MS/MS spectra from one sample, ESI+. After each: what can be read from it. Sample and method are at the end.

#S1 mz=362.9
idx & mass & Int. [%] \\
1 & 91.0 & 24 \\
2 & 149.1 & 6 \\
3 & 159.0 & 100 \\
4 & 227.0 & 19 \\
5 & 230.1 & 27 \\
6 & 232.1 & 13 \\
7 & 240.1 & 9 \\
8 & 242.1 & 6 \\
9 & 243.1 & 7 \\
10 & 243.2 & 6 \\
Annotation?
Reads as inorganic or metal-containing ion. This scan alone may not settle the call. Observed at 13.1 min.

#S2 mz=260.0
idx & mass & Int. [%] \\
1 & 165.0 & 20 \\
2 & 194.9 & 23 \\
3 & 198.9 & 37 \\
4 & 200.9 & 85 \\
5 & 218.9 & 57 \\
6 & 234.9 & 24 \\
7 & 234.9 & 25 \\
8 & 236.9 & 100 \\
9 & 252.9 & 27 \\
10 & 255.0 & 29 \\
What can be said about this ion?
Reads as inorganic or metal-containing ion. Observed at 13.5 min.

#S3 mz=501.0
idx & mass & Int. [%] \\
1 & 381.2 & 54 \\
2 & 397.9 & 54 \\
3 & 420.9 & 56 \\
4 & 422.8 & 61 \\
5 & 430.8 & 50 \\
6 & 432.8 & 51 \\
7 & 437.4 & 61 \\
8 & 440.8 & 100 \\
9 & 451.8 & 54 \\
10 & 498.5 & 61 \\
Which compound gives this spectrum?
Reads as inorganic or metal-containing ion. Observed at 13.6 min.

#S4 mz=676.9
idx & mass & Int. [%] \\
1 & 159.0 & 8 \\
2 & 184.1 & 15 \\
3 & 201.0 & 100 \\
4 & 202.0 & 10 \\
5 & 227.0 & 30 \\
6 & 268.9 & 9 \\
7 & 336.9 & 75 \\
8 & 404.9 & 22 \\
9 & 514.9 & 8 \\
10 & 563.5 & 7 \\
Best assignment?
Reads as inorganic or metal-containing ion. Observed at 13.2 min.

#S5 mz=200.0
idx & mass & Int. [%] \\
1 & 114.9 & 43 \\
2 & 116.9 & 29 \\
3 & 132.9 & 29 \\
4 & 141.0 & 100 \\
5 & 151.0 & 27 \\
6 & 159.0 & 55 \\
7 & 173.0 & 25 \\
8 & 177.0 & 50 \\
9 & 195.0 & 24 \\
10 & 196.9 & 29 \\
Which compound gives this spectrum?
Reads as inorganic or metal-containing ion. Observed at 13.4 min.

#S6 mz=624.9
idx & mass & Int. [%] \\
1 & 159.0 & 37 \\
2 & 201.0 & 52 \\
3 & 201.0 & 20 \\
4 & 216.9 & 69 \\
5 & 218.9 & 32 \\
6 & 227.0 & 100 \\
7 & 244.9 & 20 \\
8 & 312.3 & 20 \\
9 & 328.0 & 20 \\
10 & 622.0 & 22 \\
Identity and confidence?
Reads as inorganic or metal-containing ion. Observed at 13.1 min.

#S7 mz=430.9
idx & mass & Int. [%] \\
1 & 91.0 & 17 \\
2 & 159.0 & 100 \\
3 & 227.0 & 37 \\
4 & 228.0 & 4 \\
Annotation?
Reads as inorganic or metal-containing ion. Observed at 13.2 min.

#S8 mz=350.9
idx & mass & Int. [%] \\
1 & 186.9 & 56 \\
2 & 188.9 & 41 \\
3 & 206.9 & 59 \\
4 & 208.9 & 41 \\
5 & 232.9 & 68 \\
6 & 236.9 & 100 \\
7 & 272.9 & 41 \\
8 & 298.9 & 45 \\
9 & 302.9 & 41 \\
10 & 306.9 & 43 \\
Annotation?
Reads as inorganic or metal-containing ion. Observed at 13.3 min.

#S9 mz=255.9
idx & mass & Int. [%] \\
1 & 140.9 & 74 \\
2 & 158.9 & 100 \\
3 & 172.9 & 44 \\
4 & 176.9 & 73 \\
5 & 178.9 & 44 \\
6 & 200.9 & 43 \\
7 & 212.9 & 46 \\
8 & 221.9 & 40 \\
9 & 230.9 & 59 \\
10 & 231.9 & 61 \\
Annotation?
Reads as inorganic or metal-containing ion. Observed at 13.4 min.

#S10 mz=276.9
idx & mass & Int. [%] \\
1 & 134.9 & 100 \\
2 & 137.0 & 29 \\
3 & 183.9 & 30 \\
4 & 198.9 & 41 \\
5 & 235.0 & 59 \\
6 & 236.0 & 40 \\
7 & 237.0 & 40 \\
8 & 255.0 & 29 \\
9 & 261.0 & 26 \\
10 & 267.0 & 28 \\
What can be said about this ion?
Reads as inorganic or metal-containing ion. Observed at 13.7 min.

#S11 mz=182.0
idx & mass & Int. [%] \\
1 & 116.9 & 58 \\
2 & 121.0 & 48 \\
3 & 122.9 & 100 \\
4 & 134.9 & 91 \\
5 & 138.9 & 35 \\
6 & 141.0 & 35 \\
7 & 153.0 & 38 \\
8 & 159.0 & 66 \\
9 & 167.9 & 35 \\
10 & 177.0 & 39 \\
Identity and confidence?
Reads as inorganic or metal-containing ion. Observed at 13.4 min.

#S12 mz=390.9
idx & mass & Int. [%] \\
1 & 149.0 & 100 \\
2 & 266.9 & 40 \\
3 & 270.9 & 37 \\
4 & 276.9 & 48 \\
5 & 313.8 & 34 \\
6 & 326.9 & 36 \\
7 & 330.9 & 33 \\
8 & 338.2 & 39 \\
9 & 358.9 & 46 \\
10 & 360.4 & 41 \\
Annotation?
Reads as inorganic or metal-containing ion. Observed at 13.7 min.

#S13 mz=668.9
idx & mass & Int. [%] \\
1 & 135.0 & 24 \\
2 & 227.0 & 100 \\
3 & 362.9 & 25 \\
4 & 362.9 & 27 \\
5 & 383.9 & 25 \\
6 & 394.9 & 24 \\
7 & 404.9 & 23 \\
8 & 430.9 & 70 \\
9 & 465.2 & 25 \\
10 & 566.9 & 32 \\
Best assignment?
Reads as inorganic or metal-containing ion. Observed at 12.8 min.

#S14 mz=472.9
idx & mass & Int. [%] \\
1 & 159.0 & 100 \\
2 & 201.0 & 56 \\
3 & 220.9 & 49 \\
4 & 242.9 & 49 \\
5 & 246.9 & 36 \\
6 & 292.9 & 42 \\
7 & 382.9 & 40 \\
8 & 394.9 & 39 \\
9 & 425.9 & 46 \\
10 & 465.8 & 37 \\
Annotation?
Reads as inorganic or metal-containing ion. Observed at 13.2 min.

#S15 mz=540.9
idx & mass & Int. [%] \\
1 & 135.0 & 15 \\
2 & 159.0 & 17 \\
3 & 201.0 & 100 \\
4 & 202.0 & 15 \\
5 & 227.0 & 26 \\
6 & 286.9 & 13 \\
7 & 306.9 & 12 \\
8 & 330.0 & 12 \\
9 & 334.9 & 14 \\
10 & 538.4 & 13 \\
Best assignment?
Reads as inorganic or metal-containing ion. Observed at 13.2 min.

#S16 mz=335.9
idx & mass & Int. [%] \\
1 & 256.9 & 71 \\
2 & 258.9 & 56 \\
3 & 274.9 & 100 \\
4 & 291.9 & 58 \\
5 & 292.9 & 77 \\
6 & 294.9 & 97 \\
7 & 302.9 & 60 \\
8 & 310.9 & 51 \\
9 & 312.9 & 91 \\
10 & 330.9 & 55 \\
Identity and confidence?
Reads as inorganic or metal-containing ion. Observed at 13.5 min.

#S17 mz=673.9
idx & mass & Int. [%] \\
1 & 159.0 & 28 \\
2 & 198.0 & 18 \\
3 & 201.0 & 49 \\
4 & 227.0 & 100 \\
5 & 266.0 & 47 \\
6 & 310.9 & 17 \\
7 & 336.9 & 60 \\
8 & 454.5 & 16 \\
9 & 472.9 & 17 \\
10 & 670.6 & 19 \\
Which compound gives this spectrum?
Reads as inorganic or metal-containing ion. Observed at 13.0 min.

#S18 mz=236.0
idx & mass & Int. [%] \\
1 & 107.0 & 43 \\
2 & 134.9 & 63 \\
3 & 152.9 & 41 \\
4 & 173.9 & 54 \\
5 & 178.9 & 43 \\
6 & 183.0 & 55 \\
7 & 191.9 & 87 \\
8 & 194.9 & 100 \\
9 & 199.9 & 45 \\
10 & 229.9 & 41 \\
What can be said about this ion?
Reads as inorganic or metal-containing ion. Observed at 13.4 min.

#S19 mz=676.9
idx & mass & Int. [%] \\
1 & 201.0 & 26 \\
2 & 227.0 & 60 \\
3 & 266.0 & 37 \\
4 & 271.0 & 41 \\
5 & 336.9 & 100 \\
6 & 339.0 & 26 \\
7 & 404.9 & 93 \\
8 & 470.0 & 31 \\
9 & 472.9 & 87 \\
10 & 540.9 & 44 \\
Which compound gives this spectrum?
Reads as inorganic or metal-containing ion. Observed at 12.7 min.

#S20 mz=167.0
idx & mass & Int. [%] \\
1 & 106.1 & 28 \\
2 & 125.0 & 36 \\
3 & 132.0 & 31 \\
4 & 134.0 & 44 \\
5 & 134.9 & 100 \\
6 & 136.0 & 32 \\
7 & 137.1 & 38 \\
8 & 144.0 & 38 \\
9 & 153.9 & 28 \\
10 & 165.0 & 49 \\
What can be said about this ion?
Reads as inorganic or metal-containing ion. Observed at 13.7 min.

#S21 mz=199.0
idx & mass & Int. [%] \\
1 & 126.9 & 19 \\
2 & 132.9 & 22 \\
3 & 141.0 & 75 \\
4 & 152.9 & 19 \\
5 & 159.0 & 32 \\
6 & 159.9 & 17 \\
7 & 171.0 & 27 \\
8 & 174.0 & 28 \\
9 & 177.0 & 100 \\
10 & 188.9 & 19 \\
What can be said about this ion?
Reads as inorganic or metal-containing ion. Observed at 13.3 min.

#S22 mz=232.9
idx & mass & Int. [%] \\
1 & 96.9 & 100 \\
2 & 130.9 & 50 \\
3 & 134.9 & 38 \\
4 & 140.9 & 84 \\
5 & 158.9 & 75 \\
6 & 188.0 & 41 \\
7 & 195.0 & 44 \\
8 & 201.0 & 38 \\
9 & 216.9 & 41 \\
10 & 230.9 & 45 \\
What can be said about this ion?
Reads as inorganic or metal-containing ion. Observed at 13.3 min.

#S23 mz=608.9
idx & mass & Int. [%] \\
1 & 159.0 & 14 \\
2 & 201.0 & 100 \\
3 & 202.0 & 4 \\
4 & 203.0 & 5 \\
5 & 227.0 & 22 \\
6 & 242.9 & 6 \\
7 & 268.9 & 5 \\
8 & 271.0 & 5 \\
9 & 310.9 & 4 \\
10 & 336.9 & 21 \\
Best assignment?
Reads as inorganic or metal-containing ion. Observed at 13.2 min.

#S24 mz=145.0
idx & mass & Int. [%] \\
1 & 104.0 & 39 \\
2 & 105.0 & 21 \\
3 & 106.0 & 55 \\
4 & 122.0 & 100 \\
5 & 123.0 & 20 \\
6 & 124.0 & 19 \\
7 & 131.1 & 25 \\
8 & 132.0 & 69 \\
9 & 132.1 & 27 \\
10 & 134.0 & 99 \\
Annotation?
Reads as inorganic or metal-containing ion. Observed at 12.9 min.

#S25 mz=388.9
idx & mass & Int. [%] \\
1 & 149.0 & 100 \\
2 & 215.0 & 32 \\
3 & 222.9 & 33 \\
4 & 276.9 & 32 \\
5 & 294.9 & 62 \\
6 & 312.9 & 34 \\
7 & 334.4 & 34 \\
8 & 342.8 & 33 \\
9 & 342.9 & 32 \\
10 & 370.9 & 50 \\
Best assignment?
Reads as inorganic or metal-containing ion. Observed at 13.5 min.

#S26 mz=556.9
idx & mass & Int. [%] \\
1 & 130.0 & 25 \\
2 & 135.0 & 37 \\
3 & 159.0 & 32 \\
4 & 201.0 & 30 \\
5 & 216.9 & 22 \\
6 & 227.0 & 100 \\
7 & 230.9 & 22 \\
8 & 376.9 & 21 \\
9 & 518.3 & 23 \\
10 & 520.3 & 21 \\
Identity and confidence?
Reads as inorganic or metal-containing ion. Observed at 13.0 min.

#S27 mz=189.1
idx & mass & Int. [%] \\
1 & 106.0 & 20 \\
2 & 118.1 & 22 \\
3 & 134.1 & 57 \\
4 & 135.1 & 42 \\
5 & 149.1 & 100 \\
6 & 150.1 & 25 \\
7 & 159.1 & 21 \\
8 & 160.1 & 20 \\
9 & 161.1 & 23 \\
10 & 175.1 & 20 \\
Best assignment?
Composition C12H17N2+; not identified further. This scan alone may not settle the call. Observed at 13.1 min.

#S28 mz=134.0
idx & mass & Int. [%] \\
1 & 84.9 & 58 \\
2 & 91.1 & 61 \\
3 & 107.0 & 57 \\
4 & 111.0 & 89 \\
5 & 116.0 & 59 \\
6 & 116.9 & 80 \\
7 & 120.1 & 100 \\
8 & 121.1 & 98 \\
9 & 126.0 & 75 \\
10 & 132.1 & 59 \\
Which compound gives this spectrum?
Reads as inorganic or metal-containing ion. This scan alone may not settle the call. Observed at 13.7 min.

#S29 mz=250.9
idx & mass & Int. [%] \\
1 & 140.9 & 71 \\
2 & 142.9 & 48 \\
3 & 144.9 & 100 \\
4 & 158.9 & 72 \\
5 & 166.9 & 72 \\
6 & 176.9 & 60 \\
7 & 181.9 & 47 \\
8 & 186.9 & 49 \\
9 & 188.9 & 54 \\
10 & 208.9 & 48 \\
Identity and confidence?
Reads as inorganic or metal-containing ion. Observed at 13.3 min.

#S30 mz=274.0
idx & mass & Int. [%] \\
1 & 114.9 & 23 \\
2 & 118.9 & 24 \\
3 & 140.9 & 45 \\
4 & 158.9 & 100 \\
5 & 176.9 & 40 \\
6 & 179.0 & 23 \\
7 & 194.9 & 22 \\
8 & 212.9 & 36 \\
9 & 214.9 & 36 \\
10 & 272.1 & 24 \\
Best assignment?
Reads as inorganic or metal-containing ion. Observed at 13.3 min.

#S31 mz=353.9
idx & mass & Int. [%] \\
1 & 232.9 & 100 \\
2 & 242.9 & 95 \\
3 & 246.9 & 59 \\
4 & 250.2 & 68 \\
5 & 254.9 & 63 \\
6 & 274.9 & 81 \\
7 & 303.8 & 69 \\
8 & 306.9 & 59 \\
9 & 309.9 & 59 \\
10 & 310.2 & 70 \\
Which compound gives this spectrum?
Reads as inorganic or metal-containing ion. Observed at 13.4 min.

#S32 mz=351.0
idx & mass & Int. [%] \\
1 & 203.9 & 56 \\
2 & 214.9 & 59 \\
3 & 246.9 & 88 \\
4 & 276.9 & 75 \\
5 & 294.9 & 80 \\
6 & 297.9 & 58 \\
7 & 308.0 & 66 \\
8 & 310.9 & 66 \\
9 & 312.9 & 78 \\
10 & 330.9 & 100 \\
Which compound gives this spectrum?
Reads as inorganic or metal-containing ion. Observed at 13.6 min.

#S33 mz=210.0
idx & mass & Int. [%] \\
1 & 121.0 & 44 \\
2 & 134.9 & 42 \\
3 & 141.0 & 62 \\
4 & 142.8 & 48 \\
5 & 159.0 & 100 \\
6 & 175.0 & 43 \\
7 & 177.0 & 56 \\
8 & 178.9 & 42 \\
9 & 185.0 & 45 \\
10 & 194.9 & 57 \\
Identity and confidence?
Reads as inorganic or metal-containing ion. Observed at 13.5 min.

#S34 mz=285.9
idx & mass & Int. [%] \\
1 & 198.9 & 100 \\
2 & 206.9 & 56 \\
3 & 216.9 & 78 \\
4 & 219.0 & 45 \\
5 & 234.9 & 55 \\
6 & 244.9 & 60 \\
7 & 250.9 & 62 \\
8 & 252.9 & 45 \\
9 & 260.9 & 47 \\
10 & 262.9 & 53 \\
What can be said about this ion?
Reads as inorganic or metal-containing ion. Observed at 13.4 min.

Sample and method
Species: Homo sapiens
Instrument: maXis
This injection: clinical group: cystic fibrosis; extract: ethyl acetate then methanol; material: sputum; method: Bruker maXis qTOF, positive mode, LC-MS/MS
Data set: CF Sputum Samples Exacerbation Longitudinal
Keywords: cystic fibrosis, sputum
